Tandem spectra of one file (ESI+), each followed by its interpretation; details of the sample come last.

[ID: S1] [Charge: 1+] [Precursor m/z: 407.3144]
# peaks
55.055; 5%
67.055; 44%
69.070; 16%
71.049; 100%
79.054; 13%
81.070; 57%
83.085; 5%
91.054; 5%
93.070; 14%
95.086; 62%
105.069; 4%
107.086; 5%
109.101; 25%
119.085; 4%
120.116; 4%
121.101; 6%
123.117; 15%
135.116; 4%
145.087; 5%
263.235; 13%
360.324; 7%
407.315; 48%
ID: Ion formula probably C25H43O4+. Retention 9.8 min.
Assigned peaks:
407.315: C25H43O4+ (precursor)
145.087: C7H13O3+
123.117: C9H15+
121.101: C9H13+
119.085: C9H11+
109.101: C8H13+
107.086: C8H11+
95.086: C7H11+
93.070: C7H9+
91.054: C7H7+
83.085: C6H11+
81.070: C6H9+
79.054: C6H7+
71.049: C4H7O+
69.070: C5H9+
67.055: C5H7+
55.055: C4H7+

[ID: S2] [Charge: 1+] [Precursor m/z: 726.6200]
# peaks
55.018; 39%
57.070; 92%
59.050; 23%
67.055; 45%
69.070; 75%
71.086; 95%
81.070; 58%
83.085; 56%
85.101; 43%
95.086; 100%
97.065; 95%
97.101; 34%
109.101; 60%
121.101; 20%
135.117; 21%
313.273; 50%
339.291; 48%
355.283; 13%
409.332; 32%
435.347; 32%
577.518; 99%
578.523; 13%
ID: Ion formula probably C43H84NO7+. Another ion of the same compound would help confirm this. Retention 9.9 min.
Assigned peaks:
577.518: C37H69O4+
409.332: C25H45O4+
355.283: C21H39O4+
339.291: C24H37N+•
313.273: C19H37O3+
135.117: C10H15+
121.101: C9H13+
109.101: C8H13+
97.101: C7H13+
97.065: C6H9O+
95.086: C7H11+
85.101: C6H13+
83.085: C6H11+
81.070: C6H9+
71.086: C5H11+
69.070: C5H9+
67.055: C5H7+
59.050: C3H7O+
57.070: C4H9+
55.018: C3H3O+

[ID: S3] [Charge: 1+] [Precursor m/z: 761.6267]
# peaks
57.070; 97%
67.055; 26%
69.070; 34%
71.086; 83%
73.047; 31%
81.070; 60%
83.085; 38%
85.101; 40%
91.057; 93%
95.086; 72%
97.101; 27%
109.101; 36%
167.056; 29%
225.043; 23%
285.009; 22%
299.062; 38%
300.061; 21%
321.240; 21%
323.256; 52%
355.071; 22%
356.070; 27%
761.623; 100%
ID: Low-mass fragments fit 109.101 C8H13+, 97.101 C7H13+, 95.086 C7H11+, 85.101 C6H13+, 83.085 C6H11+, 81.070 C6H9+, 71.086 C5H11+, 69.070 C5H9+, 67.055 C5H7+, 57.070 C4H9+. Retention 10.3 min.

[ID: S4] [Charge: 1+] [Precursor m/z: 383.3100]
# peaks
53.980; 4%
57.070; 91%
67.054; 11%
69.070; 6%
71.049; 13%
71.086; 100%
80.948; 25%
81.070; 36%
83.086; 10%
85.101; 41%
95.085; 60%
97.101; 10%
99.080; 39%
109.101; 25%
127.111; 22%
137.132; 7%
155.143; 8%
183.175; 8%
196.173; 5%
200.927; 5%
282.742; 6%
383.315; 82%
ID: Low-mass fragments fit 137.132 C10H17+, 109.101 C8H13+, 99.080 C6H11O+, 97.101 C7H13+, 95.085 C7H11+, 85.101 C6H13+, 83.086 C6H11+, 81.070 C6H9+, 71.086 C5H11+, 71.049 C4H7O+, 69.070 C5H9+, 67.054 C5H7+, 57.070 C4H9+. Retention 9.1 min.

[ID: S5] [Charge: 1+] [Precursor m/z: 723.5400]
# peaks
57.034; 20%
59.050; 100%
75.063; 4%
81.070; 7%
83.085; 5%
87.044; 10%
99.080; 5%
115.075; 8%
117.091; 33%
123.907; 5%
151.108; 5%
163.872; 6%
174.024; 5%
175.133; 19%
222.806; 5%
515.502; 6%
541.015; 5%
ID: Formula candidates: C42H75O9+ (72% of fragment height). If right, neutral C42H74O9, [M+H]+. If C42H75O9+: fragment formulas: 515.502 C32H67O4+, 175.133 C9H19O3+, 117.091 C6H13O2+, 115.075 C6H11O2+, 99.080 C6H11O+, 87.044 C4H7O2+, 83.085 C6H11+, 81.070 C6H9+, 59.050 C3H7O+, 57.034 C3H5O+. Retention 9.5 min.

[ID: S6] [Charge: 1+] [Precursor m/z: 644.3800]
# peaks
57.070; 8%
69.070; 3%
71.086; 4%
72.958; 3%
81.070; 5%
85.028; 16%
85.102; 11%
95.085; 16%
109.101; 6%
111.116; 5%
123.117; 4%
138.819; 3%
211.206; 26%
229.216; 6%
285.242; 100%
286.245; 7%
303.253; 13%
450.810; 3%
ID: Low-mass fragments fit 109.101 C8H13+, 95.085 C7H11+, 85.102 C6H13+, 85.028 C4H5O2+, 81.070 C6H9+, 57.070 C4H9+. Formula candidates: C36H54NO9+ (86% of fragment height). Retention 6.5 min.

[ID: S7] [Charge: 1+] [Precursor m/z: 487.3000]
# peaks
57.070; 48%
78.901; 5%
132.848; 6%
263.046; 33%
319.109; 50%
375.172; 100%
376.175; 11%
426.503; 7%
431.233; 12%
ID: [M+H]+ of C29H43O4P; best candidate, uncertain: CC(C)(C)c1cc2c(c(C(C)(C)C)c1)OP(=O)(O)Oc1c(cc(C(C)(C)C)cc1C(C)(C)C)C2. Class: Organic phosphoric acids and derivatives. Retention 8.8 min.
Possible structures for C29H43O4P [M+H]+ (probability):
0.52 CC(C)(C)c1cc2c(c(C(C)(C)C)c1)OP(=O)(O)Oc1c(cc(C(C)(C)C)cc1C(C)(C)C)C2
0.04 CC(C)(C)c1ccc2c(C(C)(C)C)c1Cc1c(C(C)(C)C)ccc(c1C(C)(C)C)OP(=O)(O)O2
0.04 COP1(=O)Oc2c(cc(C(C)(C)C)cc2C(C)(C)C)-c2cc(C(C)(C)C)cc(C(C)(C)C)c2O1
0.04 CC(C)(C)c1cc2c(c(C(C)(C)C)c1)Cc1c(cc(C(C)(C)C)cc1C(C)(C)C)OP(=O)(O)O2
0.36 something else
Assigned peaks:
431.233: C25H36O4P+ loss of C4H8
375.172: C21H28O4P+
319.109: C17H20O4P+
263.046: C13H12O4P+
57.070: C4H9+

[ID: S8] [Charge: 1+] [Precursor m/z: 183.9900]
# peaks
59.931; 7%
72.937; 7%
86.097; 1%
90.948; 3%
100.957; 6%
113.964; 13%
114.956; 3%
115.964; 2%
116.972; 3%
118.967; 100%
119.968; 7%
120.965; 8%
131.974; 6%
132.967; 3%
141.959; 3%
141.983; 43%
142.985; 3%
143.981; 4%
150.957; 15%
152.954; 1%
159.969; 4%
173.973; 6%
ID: Likely inorganic or metal-containing ion. Retention 8.8 min.

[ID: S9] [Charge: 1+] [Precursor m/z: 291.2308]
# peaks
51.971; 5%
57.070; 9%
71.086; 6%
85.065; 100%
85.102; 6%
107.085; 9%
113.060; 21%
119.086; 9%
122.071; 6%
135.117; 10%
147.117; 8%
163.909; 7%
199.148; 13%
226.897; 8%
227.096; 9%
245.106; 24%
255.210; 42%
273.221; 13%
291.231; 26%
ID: C19H31O2+; most likely C19H30O2 as [M+H]+. No structure assigned. Retention 7.8 min.
Possible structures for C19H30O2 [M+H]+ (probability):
0.19 Androsterone, CC12CCC3C(CCC4CC(O)CCC43C)C1CCC2=O
0.81 something else
Assigned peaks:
291.231: C19H31O2+ (precursor)
273.221: C19H29O+ loss of H2O
255.210: C19H27+ loss of 2 H2O
147.117: C11H15+
135.117: C10H15+
119.086: C9H11+
113.060: C6H9O2+
107.085: C8H11+
85.102: C6H13+
85.065: C5H9O+
71.086: C5H11+
57.070: C4H9+

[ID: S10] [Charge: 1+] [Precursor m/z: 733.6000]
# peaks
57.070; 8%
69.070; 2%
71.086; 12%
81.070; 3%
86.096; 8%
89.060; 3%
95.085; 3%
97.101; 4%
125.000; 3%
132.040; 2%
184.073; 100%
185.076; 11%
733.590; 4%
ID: Low-mass fragments fit 86.096 C5H12N+, 71.086 C5H11+, 57.070 C4H9+. Retention 9.2 min.

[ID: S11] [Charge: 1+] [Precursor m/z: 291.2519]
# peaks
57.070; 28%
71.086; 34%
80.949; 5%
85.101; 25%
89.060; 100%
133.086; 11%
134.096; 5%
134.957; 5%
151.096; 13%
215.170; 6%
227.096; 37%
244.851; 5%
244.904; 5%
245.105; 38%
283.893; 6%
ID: Likely 2-[2-(2-decoxyethoxy)ethoxy]ethanol, CCCCCCCCCCOCCOCCOCCO or a close isomer (C16H34O4, [M+H]+). Class: Organooxygen compounds. Retention 7.2 min.
Possible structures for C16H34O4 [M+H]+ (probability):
0.70 2-[2-(2-decoxyethoxy)ethoxy]ethanol, CCCCCCCCCCOCCOCCOCCO
0.30 something else
Assigned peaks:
151.096: C6H15O4+
85.101: C6H13+
71.086: C5H11+
57.070: C4H9+

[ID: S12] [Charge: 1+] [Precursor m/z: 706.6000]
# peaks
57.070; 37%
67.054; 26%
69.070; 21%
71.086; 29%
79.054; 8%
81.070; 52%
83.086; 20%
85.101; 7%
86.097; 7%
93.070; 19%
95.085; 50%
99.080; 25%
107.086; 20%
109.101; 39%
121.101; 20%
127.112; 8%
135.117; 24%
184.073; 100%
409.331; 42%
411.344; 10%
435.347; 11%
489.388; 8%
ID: Low-mass fragments fit 135.117 C10H15+, 127.112 C8H15O+, 121.101 C9H13+, 109.101 C8H13+, 107.086 C8H11+, 99.080 C6H11O+, 95.085 C7H11+, 93.070 C7H9+, 86.097 C5H12N+, 85.101 C6H13+, 83.086 C6H11+, 81.070 C6H9+, 79.054 C6H7+, 71.086 C5H11+, 69.070 C5H9+, 67.054 C5H7+, 57.070 C4H9+. Retention 9.4 min.

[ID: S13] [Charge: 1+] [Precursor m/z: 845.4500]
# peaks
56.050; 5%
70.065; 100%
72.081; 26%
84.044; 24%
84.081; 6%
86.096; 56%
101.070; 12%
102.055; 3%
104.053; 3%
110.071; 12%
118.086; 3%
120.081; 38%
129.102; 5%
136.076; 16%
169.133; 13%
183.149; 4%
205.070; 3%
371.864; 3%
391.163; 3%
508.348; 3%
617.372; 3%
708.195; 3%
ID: Low-mass fragments fit 136.076 C8H10NO+, 120.081 C8H10N+, 110.071 C5H8N3+, 101.070 C4H9N2O+, 86.096 C5H12N+, 84.081 C5H10N+, 84.044 C4H6NO+, 72.081 C4H10N+, 70.065 C4H8N+, 56.050 C3H6N+. Commonly read as 136.076 (tyrosine immonium), 120.081 (phenylalanine immonium), 86.096 (leucine or isoleucine immonium), though other structures fit. Retention 6.3 min.

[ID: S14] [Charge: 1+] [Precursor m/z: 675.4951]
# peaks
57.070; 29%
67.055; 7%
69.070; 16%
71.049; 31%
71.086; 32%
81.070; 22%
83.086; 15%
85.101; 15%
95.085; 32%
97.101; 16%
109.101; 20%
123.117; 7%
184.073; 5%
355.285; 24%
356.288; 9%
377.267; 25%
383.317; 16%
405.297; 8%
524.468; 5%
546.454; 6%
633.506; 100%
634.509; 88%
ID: The ion is C39H72KO6+. Class: Glycerolipids. Another ion of the same compound would help confirm this. Retention 9.5 min.
Assigned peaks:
377.267: C23H37O4+
355.285: C21H39O4+
123.117: C9H15+
109.101: C8H13+
97.101: C7H13+
95.085: C7H11+
85.101: C6H13+
83.086: C6H11+
81.070: C6H9+
71.086: C5H11+
71.049: C4H7O+
69.070: C5H9+
67.055: C5H7+
57.070: C4H9+

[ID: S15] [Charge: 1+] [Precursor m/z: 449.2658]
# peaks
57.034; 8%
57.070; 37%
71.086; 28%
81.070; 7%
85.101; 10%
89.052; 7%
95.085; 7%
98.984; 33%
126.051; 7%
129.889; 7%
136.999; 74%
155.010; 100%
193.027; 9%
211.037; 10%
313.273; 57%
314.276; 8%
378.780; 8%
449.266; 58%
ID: Formula candidates: C22H42O7P+ (85% of fragment height). If right, neutral C22H41O7P, [M+H]+. If C22H42O7P+: main product ions: 313.273 C19H37O3+, 211.037 C6H12O6P+, 193.027 C6H10O5P+, 155.010 C3H8O5P+, 136.999 C3H6O4P+, 98.984 H4O4P+, 95.085 C7H11+, 85.101 C6H13+, 81.070 C6H9+, 71.086 C5H11+, 57.070 C4H9+, 57.034 C3H5O+. Retention 7.5 min.

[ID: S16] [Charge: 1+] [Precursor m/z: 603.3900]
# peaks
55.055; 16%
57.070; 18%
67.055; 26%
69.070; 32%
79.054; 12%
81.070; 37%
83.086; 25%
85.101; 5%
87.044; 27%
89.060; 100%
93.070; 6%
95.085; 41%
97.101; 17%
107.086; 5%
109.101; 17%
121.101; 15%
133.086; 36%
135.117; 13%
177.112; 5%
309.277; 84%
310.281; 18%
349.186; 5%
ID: Ion formula probably C35H55O8+. Retention 8.1 min.
Assigned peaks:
349.186: C16H29O8+
309.277: C20H37O2+
135.117: C10H15+
121.101: C9H13+
109.101: C8H13+
107.086: C8H11+
97.101: C7H13+
95.085: C7H11+
93.070: C7H9+
87.044: C4H7O2+
85.101: C6H13+
83.086: C6H11+
81.070: C6H9+
79.054: C6H7+
69.070: C5H9+
67.055: C5H7+
57.070: C4H9+
55.055: C4H7+

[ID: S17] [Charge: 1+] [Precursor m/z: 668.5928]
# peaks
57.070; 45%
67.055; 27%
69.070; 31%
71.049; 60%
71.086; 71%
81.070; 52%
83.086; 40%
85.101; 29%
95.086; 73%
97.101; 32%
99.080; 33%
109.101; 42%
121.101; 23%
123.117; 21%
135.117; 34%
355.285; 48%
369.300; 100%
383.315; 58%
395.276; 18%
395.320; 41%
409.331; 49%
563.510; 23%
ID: Low-mass fragments fit 135.117 C10H15+, 123.117 C9H15+, 121.101 C9H13+, 109.101 C8H13+, 99.080 C6H11O+, 97.101 C7H13+, 95.086 C7H11+, 85.101 C6H13+, 83.086 C6H11+, 81.070 C6H9+, 71.086 C5H11+, 71.049 C4H7O+, 69.070 C5H9+, 67.055 C5H7+, 57.070 C4H9+. Formula candidates: C39H78N3O5+ (92% of fragment height). Retention 10.4 min.

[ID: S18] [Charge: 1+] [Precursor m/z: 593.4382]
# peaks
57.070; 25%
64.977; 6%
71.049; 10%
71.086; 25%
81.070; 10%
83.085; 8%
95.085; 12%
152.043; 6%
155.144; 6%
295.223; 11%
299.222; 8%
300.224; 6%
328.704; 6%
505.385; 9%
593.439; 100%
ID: Ion formula probably C33H62NaO7+. Another ion of the same compound would help confirm this. Retention 9.7 min.
Assigned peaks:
593.439: C33H62NaO7+ (precursor)
505.385: C29H54NaO5+ loss of C4H8O2
299.222: C17H31O4+
295.223: C16H32NaO3+
95.085: C7H11+
83.085: C6H11+
81.070: C6H9+
71.086: C5H11+
71.049: C4H7O+
57.070: C4H9+

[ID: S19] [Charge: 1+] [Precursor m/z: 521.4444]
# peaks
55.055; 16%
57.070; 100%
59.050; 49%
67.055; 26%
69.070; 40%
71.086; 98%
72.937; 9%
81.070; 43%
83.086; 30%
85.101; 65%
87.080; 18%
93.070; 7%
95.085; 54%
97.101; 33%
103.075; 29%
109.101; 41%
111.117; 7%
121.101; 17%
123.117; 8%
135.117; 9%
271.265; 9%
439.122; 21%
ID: Low-mass fragments fit 135.117 C10H15+, 123.117 C9H15+, 121.101 C9H13+, 111.117 C8H15+, 109.101 C8H13+, 103.075 C5H11O2+, 97.101 C7H13+, 95.085 C7H11+, 93.070 C7H9+, 87.080 C5H11O+, 85.101 C6H13+, 83.086 C6H11+, 81.070 C6H9+, 71.086 C5H11+, 69.070 C5H9+, 67.055 C5H7+, 59.050 C3H7O+, 57.070 C4H9+, 55.055 C4H7+. Retention 9.2 min.

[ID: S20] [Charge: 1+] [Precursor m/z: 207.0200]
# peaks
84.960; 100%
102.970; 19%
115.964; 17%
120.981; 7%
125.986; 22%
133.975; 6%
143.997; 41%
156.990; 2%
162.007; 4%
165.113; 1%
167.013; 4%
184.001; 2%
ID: Likely inorganic or metal-containing ion. Retention 6.6 min.

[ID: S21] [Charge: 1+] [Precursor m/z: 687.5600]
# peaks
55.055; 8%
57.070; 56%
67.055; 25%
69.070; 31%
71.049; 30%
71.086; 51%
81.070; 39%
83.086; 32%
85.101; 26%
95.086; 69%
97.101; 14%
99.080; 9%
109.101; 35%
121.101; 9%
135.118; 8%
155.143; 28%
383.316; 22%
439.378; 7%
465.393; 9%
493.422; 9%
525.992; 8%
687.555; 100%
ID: Low-mass fragments fit 155.143 C10H19O+, 121.101 C9H13+, 109.101 C8H13+, 99.080 C6H11O+, 97.101 C7H13+, 95.086 C7H11+, 85.101 C6H13+, 83.086 C6H11+, 81.070 C6H9+, 71.086 C5H11+, 71.049 C4H7O+, 69.070 C5H9+, 67.055 C5H7+, 57.070 C4H9+, 55.055 C4H7+. Retention 10.4 min.

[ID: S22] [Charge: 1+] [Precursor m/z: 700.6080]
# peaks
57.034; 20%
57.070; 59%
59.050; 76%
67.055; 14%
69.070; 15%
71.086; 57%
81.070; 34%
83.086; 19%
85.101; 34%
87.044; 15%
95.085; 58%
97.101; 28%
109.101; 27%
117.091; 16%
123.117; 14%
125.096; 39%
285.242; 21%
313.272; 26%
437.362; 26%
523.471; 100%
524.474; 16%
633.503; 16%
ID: Ion formula probably C41H82NO7+. Retention 9.7 min.
Assigned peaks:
523.471: C33H63O4+
313.272: C19H37O3+
285.242: C17H33O3+
125.096: C8H13O+
123.117: C9H15+
117.091: C6H13O2+
109.101: C8H13+
97.101: C7H13+
95.085: C7H11+
87.044: C4H7O2+
85.101: C6H13+
83.086: C6H11+
81.070: C6H9+
71.086: C5H11+
69.070: C5H9+
67.055: C5H7+
59.050: C3H7O+
57.070: C4H9+
57.034: C3H5O+

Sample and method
Species: Escherichia coli
MS platform: Q Exactive
Preparation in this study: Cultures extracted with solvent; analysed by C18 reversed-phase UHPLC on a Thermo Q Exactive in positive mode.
Method: C18 RP-UHPLC positive, Q Exactive
Title: cheese cultures - Jan 2018
